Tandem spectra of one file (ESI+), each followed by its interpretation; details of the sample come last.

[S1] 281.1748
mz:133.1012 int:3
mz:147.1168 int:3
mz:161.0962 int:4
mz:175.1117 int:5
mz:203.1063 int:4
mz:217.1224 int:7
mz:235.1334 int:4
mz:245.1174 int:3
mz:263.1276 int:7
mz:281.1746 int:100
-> Fragments: 235.1334 C14H19O3+, 217.1224 C14H17O2+, 175.1117 C12H15O+, 161.0962 C11H13O+. Composition C16H25O4+; not identified further. Observed at 299 s.

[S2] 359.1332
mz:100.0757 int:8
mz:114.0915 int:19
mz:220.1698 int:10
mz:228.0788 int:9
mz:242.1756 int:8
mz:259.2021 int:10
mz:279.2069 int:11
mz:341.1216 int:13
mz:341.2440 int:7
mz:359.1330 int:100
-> Tentative formulas, best first: C16H28BrN2O2+, score 0.12. Fragments with one fitting formula: 114.0915 C6H12NO+, 100.0757 C5H10NO+. Observed at 302 s.

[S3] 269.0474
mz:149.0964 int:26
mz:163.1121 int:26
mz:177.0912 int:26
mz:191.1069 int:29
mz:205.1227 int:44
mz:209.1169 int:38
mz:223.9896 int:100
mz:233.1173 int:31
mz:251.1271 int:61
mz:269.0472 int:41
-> Neutral losses: C2H7N to 223.9896. Fragments with one fitting formula: 149.0964 C10H13O+. Observed at 323 s.

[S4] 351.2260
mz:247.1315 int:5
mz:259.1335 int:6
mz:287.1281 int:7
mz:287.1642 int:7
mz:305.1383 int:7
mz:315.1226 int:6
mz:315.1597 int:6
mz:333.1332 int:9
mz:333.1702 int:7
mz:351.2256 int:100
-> Composition C17H32N2NaO4+; not identified further. Another ion of the same compound would help confirm this. Observed at 339 s.

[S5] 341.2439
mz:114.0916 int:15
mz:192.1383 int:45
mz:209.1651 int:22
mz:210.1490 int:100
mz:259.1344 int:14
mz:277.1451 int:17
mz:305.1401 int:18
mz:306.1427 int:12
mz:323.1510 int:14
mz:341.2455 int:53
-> Tentative formulas, best first: C18H33N2O4+, score 0.13. Fragments with one fitting formula: 114.0916 C6H12NO+. Observed at 344 s.

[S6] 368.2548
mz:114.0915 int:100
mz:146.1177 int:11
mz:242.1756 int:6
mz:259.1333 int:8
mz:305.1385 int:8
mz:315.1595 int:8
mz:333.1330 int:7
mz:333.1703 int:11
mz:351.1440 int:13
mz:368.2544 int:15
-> Tentative formulas, best first: C19H34N3O4+, score 0.12. Fragments with one fitting formula: 146.1177 C7H16NO2+, 114.0915 C6H12NO+. Observed at 353 s.

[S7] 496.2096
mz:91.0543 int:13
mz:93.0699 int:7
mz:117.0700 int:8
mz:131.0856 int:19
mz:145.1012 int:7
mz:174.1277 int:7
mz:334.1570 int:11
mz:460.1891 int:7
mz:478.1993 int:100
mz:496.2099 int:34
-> Tentative formulas, best first: C24H35NO8P+, score 0.72; C29H31NNaO5+, score 0.22. The first would be C24H34NO8P as [M+H]+. Neutral losses: H2O to 478.1993, C6H10O5 to 334.1570. Fragments with one fitting formula: 131.0856 C10H11+, 117.0700 C9H9+, 91.0543 C7H7+. Observed at 380 s.

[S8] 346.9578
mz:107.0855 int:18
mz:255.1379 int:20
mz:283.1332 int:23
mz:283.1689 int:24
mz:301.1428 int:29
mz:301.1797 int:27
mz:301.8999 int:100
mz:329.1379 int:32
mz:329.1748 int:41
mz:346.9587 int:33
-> Neutral losses: C2H7N to 301.8999. Fragments with one fitting formula: 107.0855 C8H11+. Observed at 384 s.

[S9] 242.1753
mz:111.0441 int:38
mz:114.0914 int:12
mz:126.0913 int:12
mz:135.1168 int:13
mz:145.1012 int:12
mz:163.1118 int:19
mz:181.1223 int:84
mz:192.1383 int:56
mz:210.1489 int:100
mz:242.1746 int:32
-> Composition C13H24NO3+; not identified further. This scan alone may not settle the call. Observed at 415 s.

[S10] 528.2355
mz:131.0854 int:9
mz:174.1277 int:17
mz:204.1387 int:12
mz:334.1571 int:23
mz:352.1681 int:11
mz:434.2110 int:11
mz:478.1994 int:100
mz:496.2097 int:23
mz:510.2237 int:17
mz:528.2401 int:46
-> Main product ions: 510.2237 C28H28N7O3+, 496.2097 C27H26N7O3+, 478.1994 C27H24N7O2+, 204.1387 C13H18NO+, 174.1277 C12H16N+, 131.0854 C10H11+. Tentative composition C28H30N7O4+. Observed at 418 s.

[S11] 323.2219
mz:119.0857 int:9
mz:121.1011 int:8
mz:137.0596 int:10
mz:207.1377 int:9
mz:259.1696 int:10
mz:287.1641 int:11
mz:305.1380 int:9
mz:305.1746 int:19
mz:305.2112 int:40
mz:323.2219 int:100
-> Tentative composition C19H31O4+. This spectrum alone may not be enough to confirm it. Observed at 433 s.

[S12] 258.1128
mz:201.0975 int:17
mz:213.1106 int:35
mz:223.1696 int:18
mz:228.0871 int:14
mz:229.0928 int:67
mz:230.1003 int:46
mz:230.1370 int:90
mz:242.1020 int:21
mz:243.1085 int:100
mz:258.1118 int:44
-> Tentative composition C15H16NO3+. Another ion of the same compound would help confirm this. Some main peaks are unassigned, so the spectrum may be mixed. Observed at 438 s.

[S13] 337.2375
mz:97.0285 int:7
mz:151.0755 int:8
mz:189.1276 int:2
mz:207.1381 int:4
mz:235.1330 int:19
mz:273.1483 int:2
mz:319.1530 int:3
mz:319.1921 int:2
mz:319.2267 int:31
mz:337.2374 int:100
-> Assigned ions: 319.2267 C20H31O3+, 235.1330 C14H19O3+, 151.0755 C9H11O2+. Tentatively PGB1, CCCCCC(O)C=CC1=C(CCCCCCC(=O)O)C(=O)CC1 or a related isomer (C20H32O4, [M+H]+). Observed at 443 s.
Chance of each structure for C20H32O4 [M+H]+: PGB1, CCCCCC(O)C=CC1=C(CCCCCCC(=O)O)C(=O)CC1 0.13; other 0.87

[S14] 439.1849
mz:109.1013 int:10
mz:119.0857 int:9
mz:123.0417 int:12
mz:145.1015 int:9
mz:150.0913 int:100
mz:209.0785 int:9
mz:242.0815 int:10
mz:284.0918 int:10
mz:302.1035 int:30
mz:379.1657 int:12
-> Fragments: 379.1657 C22H23N2O4+, 284.0918 C16H14NO4+, 242.0815 C14H12NO3+, 150.0913 C9H12NO+, 119.0857 C9H11+, 109.1013 C8H13+. Tentative composition C24H27N2O6+. Observed at 464 s.

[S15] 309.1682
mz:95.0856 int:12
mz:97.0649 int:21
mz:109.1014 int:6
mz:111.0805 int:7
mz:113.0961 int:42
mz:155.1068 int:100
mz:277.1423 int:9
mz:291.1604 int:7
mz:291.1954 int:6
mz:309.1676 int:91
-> Fragments with one fitting formula: 155.1068 C9H15O2+, 113.0961 C7H13O+, 97.0649 C6H9O+. Observed at 475 s.

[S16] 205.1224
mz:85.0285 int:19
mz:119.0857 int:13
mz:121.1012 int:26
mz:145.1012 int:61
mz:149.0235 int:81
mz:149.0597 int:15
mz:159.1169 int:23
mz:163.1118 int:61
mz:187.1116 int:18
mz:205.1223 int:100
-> Fragment formulas: 163.1118 C11H15O+, 159.1169 C12H15+, 145.1012 C11H13+, 121.1012 C9H13+. Composition C13H17O2+; not identified further. Observed at 478 s.

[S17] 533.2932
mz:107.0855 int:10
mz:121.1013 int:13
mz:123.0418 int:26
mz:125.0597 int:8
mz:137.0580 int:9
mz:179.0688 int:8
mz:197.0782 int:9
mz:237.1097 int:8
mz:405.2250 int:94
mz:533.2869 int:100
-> Fragments with one fitting formula: 125.0597 C7H9O2+, 121.1013 C9H13+, 107.0855 C8H11+. Observed at 478 s.

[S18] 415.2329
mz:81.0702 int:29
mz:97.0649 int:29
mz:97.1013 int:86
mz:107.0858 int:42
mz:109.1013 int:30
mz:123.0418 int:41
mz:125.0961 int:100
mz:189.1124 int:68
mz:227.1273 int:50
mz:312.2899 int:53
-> Fragments: 227.1273 C12H19O4+, 189.1124 C9H17O4+, 125.0961 C8H13O+, 97.1013 C7H13+. C21H35O8+; most likely C21H34O8 as [M+H]+. No structure assigned. Observed at 481 s.

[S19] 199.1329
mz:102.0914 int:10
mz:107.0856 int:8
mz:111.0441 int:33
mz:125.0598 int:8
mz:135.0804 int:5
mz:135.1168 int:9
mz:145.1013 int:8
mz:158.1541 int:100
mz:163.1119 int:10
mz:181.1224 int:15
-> Peaks explained: 181.1224 C11H17O2+, 163.1119 C11H15O+, 111.0441 C6H7O2+. C11H19O3+; most likely C11H18O3 as [M+H]+. No structure assigned. Some main peaks are unassigned, so the spectrum may be mixed. Observed at 488 s.

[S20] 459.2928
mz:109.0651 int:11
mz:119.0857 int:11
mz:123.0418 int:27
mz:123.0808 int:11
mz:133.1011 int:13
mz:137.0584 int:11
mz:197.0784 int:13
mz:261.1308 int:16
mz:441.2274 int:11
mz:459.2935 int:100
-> C22H44NaO8+; most likely C22H44O8 as [M+Na]+. No structure assigned. Another ion of the same compound would help confirm this. Observed at 499 s.

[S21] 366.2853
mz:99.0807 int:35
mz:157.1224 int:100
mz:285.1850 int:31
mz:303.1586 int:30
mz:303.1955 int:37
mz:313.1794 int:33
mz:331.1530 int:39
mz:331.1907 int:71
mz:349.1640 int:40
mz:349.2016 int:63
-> Main product ions: 157.1224 C9H17O2+, 99.0807 C6H11O+. C18H40NO6+; most likely C18H36O6 as [M+NH4]+. No structure assigned. Some main peaks are unassigned, so the spectrum may be mixed. Observed at 504 s.

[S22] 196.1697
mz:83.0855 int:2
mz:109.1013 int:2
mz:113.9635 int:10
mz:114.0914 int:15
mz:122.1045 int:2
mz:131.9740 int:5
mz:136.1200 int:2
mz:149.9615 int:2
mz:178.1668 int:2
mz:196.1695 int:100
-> Peaks explained: 114.0914 C6H12NO+, 109.1013 C8H13+, 83.0855 C6H11+. Tentative composition C12H22NO+. Observed at 505 s.

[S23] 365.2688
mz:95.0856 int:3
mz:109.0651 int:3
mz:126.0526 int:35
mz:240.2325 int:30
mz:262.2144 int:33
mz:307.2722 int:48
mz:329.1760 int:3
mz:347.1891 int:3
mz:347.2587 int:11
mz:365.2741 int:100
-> Neutral losses: H2O to 347.2587. Fragments with one fitting formula: 109.0651 C7H9O+, 95.0856 C7H11+. Observed at 511 s.

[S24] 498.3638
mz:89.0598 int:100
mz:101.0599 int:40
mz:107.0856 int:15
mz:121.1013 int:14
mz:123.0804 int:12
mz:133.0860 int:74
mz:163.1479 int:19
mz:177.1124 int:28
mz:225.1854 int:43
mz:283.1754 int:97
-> C24H52NO9+; most likely C24H48O9 as [M+NH4]+. No structure assigned. Observed at 524 s.

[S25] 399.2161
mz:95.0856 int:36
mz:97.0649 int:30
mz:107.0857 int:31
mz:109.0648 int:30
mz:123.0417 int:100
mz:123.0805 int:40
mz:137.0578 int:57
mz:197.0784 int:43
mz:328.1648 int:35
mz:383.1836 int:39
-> Fragments with one fitting formula: 109.0648 C7H9O+, 107.0857 C8H11+, 95.0856 C7H11+. Observed at 537 s.

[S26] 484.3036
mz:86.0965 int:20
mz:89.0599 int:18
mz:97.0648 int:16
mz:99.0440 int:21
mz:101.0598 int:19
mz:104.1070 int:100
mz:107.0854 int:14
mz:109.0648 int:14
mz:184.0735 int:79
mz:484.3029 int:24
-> Tentative formulas, best first: C22H47NO8P+, score 0.83. The first would be C22H46NO8P as [M+H]+. Assuming C22H47NO8P+: fragment formulas: 184.0735 C5H15NO4P+, 104.1070 C5H14NO+, 101.0598 C5H9O2+, 99.0440 C5H7O2+, 89.0599 C4H9O2+, 86.0965 C5H12N+. Observed at 546 s.

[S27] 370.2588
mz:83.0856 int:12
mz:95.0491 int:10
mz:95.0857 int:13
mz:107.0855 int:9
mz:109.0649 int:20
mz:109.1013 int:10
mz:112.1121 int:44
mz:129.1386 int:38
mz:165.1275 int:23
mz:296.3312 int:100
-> Tentative composition C20H36NO5+. Another ion of the same compound would help confirm this. Observed at 547 s.

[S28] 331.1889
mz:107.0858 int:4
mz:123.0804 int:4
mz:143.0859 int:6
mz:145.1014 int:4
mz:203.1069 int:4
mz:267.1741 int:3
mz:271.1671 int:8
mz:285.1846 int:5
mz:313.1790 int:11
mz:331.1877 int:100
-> Tentative composition C18H28NaO4+. This scan alone may not settle the call. Observed at 556 s.

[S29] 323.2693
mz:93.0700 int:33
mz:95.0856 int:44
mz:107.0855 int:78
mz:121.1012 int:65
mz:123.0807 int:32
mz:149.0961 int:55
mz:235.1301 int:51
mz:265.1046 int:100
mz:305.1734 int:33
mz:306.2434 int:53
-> Neutral losses: NH3 to 306.2434. Fragments with one fitting formula: 149.0961 C10H13O+, 121.1012 C9H13+, 107.0855 C8H11+. Observed at 567 s.

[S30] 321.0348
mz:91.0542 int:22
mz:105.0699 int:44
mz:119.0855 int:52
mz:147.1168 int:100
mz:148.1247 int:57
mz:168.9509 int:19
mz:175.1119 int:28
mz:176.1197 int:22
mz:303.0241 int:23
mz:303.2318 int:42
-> Neutral losses: H2O to 303.0241. Fragments with one fitting formula: 119.0855 C9H11+, 105.0699 C8H9+, 91.0542 C7H7+. Observed at 575 s.

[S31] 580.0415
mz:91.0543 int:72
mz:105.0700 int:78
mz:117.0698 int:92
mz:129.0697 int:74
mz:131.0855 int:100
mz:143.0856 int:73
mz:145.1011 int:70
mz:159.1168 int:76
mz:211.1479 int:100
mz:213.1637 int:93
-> Fragments with one fitting formula: 131.0855 C10H11+, 117.0698 C9H9+, 105.0700 C8H9+. Observed at 582 s.

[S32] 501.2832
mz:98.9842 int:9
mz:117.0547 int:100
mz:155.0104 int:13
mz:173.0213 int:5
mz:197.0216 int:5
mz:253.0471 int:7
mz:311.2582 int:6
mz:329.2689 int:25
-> Assigned ions: 329.2689 C19H37O4+, 311.2582 C19H35O3+, 253.0471 C8H14O7P+, 155.0104 C3H8O5P+, 117.0547 C5H9O3+, 98.9842 H4O4P+. A weak lead: LPG 16:0;O, C22H45O10P, [M+H]+. Observed at 586 s.

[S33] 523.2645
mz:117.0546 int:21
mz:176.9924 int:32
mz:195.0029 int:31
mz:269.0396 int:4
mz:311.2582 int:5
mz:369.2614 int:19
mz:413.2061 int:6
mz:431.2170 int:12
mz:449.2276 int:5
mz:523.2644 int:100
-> Fragments: 369.2614 C19H38NaO5+, 195.0029 C3H9NaO6P+, 176.9924 C3H7NaO5P+, 117.0546 C5H9O3+. A weak lead: LPG 16:0;O, C22H45O10P, [M+Na]+. Observed at 590 s.

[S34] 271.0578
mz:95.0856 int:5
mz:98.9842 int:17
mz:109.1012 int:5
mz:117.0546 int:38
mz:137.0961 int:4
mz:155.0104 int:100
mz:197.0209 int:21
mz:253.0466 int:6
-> Tentative formulas, best first: C8H16O8P+, score 0.79; C13H12NaO5+, score 0.18. The first would be C8H15O8P as [M+H]+. Assuming C8H16O8P+: assigned ions: 155.0104 C3H8O5P+, 117.0546 C5H9O3+. Observed at 592 s.

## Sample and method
Source given for the study: environmental samples
MS platform: Q Exactive
Sample: time: initial; material: seawater dissolved organic matter extract; extract: PPL solid-phase extraction, methanol eluate; setting: dark incubation experiment
Dataset: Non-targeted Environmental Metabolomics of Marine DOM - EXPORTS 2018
